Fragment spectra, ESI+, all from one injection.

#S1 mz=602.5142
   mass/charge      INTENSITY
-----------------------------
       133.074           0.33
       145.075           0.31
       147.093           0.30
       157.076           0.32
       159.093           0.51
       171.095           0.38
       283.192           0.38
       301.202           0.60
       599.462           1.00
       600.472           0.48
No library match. No confident formula. By mass alone: 157.076 C10H9N2+, 145.075 C9H9N2+. RT 10.3 min.

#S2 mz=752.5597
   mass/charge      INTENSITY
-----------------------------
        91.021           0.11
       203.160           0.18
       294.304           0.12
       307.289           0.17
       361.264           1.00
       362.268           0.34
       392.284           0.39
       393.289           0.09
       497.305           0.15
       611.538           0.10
A weak lead: PE O-38:5, C43H78NO7P, [M+H]+. A better scan would help confirm this. Estimated probability 0.54. RT 10.3 min.
Peak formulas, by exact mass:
  611.538 C41H71O3+

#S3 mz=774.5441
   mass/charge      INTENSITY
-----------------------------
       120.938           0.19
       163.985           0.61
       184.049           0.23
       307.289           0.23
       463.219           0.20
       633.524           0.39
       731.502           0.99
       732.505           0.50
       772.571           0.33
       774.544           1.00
Ion formula probably C43H78NNaO7P+. This ion alone may not settle the call. RT 10.4 min.

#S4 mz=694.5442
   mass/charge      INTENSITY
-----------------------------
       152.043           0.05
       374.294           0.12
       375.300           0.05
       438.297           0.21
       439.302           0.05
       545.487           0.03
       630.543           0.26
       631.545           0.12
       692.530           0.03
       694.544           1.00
Reads as inorganic or metal-containing ion. A better scan would help confirm this. Estimated probability 0.78. RT 10.5 min.

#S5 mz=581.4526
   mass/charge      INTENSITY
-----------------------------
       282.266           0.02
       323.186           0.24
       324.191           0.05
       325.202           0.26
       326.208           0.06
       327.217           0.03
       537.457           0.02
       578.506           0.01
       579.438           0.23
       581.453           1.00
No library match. Formula candidates: C33H61N2O6+, score 0.17. RT 10.6 min.

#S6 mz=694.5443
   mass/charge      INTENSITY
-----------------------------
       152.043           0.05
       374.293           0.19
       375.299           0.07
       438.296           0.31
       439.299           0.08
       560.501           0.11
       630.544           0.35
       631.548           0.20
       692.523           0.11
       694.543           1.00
Reads as inorganic or metal-containing ion. A better scan would help confirm this. Estimated probability 0.78. RT 10.6 min.

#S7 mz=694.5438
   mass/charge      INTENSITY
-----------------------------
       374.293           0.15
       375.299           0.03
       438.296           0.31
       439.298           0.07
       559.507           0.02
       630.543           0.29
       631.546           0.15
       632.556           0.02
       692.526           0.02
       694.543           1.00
Reads as inorganic or metal-containing ion. A better scan would help confirm this. Estimated probability 0.78. RT 10.6 min.

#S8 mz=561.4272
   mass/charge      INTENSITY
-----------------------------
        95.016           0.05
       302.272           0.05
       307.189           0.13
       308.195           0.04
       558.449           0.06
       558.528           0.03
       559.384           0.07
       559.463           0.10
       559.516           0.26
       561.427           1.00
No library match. No confident formula. RT 10.6 min.

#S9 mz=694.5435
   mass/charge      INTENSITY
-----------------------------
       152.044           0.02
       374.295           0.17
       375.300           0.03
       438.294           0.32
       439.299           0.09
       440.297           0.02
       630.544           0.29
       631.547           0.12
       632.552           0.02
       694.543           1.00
Reads as inorganic or metal-containing ion. A better scan would help confirm this. Estimated probability 0.78. RT 10.6 min.

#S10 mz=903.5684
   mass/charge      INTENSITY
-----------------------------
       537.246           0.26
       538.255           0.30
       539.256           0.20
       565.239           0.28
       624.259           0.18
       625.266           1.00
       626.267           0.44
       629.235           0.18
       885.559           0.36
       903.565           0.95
Likely formula C55H74N4O7 ([M+H]+, ion C55H75N4O7+). A better scan would help confirm this. Estimated probability 0.72. RT 10.6 min.
Peak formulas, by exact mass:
  903.565 C55H75N4O7+ precursor
  625.266 C35H37N4O7+
  624.259 C35H36N4O7+•
  539.256 C33H35N2O5+
  538.255 C29H36N3O7+
  537.246 C29H35N3O7+•
Ranked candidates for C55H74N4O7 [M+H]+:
  C=Cc1c(C)c2cc3nc(c4c5nc(cc6[nH]c(cc1[nH]2)c(C)c6CC)C(C)=C5C(=O)OC4(O)C(=O)OC)C(CCC(=O)OCC=C(C)CCCC(C)CCCC(C)CCCC(C)C)C3C: 0.38
  something else: 0.62

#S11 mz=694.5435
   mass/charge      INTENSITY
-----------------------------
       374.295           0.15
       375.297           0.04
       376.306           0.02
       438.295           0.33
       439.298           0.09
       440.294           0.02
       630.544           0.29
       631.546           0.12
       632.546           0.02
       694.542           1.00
Reads as inorganic or metal-containing ion. A better scan would help confirm this. Estimated probability 0.78. RT 10.7 min.

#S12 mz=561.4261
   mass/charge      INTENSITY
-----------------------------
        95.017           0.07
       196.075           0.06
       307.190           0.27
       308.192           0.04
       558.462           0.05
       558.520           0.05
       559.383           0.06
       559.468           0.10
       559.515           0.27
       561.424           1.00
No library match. No confident formula. RT 10.7 min.

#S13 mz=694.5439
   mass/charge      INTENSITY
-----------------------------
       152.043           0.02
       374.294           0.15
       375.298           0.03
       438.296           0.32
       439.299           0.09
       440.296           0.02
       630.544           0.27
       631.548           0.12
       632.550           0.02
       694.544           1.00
Reads as inorganic or metal-containing ion. A better scan would help confirm this. Estimated probability 0.77. RT 10.7 min.

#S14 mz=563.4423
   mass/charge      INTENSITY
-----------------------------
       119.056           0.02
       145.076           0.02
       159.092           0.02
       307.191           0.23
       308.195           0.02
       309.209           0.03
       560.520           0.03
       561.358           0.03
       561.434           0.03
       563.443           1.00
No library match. No confident formula. By mass alone: 159.092 C10H11N2+, 145.076 C9H9N2+. RT 10.9 min.

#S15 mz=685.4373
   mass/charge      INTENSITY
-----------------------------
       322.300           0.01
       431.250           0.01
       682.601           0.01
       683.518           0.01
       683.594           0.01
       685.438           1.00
Composition C42H63NaO4P+; not identified further. This ion alone may not settle the call. RT 11.0 min.

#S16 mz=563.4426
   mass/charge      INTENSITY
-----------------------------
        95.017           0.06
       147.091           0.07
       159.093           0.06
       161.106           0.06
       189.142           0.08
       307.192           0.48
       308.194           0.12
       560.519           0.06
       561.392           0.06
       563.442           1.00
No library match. No confident formula. By mass alone: 147.091 C9H11N2+. RT 11.0 min.

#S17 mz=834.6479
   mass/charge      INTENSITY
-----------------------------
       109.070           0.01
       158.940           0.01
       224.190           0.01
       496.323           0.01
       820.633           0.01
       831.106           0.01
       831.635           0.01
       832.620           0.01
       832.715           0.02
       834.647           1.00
Ion formula probably C47H89NNaO9+. This ion alone may not settle the call. RT 11.2 min.

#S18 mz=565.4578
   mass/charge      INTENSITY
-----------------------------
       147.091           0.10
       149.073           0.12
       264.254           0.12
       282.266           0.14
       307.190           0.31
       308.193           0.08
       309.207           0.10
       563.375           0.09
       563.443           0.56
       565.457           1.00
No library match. No confident formula. By mass alone: 147.091 C9H11N2+. RT 11.3 min.

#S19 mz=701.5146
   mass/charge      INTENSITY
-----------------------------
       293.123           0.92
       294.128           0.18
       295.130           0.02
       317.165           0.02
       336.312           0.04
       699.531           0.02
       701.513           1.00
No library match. Formula candidates: C38H73N2O7S+, score 0.42. RT 12.0 min.

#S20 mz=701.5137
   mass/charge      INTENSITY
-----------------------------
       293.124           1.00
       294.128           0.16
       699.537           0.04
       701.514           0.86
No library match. Formula candidates: C38H73N2O7S+, score 0.24. RT 12.1 min.

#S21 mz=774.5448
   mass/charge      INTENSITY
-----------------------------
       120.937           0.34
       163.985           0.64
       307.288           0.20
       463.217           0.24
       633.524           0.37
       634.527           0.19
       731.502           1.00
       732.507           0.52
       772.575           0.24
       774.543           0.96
Ion formula probably C43H78NNaO7P+. This ion alone may not settle the call. RT 12.1 min.

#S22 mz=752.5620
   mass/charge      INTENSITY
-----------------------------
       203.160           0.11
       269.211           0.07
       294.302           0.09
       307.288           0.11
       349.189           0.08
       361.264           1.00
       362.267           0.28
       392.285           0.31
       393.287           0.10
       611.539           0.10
Ion formula probably C43H79NO7P+. A better scan would help confirm this. RT 12.1 min.

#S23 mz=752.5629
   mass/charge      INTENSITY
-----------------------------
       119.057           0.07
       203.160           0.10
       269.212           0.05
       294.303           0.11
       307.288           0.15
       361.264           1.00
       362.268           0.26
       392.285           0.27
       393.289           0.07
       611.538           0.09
A weak lead: PE O-38:5, C43H78NO7P, [M+H]+. A better scan would help confirm this. Estimated probability 0.57. RT 12.2 min.
Peak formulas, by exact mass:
  611.538 C41H71O3+

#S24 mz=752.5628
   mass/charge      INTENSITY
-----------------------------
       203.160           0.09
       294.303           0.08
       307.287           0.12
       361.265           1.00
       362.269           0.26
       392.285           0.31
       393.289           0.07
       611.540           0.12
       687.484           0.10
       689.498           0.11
Ion formula probably C43H79NO7P+. A better scan would help confirm this. Estimated probability 0.77. RT 12.2 min.
Peak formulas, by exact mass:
  611.540 C41H71O3+

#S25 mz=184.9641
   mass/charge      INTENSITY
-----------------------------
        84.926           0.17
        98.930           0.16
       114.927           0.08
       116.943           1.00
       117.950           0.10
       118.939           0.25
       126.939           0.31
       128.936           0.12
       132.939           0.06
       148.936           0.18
Reads as inorganic or metal-containing ion. Estimated probability 0.80. RT 12.3 min.

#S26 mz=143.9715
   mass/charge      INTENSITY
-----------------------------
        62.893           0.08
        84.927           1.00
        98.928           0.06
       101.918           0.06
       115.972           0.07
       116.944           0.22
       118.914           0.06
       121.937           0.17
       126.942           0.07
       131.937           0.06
Reads as inorganic or metal-containing ion. Estimated probability 0.80. RT 12.3 min.

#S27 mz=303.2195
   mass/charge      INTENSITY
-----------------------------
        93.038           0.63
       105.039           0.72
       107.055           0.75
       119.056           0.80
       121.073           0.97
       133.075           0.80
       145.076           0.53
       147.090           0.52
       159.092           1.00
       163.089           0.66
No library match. No confident formula. By mass alone: 159.092 C10H11N2+, 145.076 C9H9N2+. Possible markers: 159.092 (tryptophan immonium). RT 12.4 min.

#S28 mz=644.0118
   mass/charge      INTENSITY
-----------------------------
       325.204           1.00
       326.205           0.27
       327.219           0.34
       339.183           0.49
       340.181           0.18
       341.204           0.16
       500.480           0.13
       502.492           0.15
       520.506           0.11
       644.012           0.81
Reads as inorganic or metal-containing ion. A better scan would help confirm this. Estimated probability 0.75. RT 12.5 min.

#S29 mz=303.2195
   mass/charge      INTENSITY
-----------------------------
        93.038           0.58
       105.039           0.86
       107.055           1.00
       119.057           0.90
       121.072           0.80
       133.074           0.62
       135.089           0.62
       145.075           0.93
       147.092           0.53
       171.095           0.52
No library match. No confident formula. By mass alone: 147.092 C9H11N2+. RT 12.5 min.

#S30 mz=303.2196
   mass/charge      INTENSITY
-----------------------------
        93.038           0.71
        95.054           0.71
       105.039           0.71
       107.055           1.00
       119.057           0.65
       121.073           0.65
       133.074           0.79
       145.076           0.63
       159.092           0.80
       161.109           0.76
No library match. No confident formula. By mass alone: 145.076 C9H9N2+. RT 12.5 min.

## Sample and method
Source: Sarcophyton glaucum
Mass spectrometer: maXis
Sample metadata: method: C18 reverse phase, ESI positive, maXis; genotype: clade F; material: soft coral tissue, dried; latitude and longitude as deposited: 7.54 N, 134.47 E; extract: dichloromethane-methanol (1:1)
Project: Sarcophyton coral samples from Palau
Keywords: coral
